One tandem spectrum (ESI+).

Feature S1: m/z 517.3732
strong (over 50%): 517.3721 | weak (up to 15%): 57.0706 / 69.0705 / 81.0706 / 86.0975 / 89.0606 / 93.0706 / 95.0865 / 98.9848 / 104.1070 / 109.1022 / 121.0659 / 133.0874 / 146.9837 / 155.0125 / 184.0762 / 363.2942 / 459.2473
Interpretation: By mass alone: 121.0659 C8H9O+, 109.1022 C8H13+, 104.1070 C5H14NO+, 95.0865 C7H11+, 93.0706 C7H9+, 89.0606 C4H9O2+, 86.0975 C5H12N+, 81.0706 C6H9+, 69.0705 C5H9+, 57.0706 C4H9+. Commonly read as 104.1070 (choline), 89.0606 (polyethylene glycol unit), though other structures fit. Eluted at 5.5 min.

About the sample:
Organism or sample type: Mus musculus
Mass spectrometer: Q-Exactive
Preparation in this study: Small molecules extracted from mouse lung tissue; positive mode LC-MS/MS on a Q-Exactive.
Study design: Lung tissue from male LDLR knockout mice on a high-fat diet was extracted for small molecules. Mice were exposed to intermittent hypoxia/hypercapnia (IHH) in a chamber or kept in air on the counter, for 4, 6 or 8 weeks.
Genotype: LDLR knockout
Treatment: air control
Time: 6 weeks
Latitude and longitude as deposited: 32.84 N, 117.26 W
Method: positive mode LC-MS/MS, Q-Exactive
Medium: high-fat diet
Setting: On counter
Material: lung tissue
Title: Mouse Lung Tissue Extract
MassIVE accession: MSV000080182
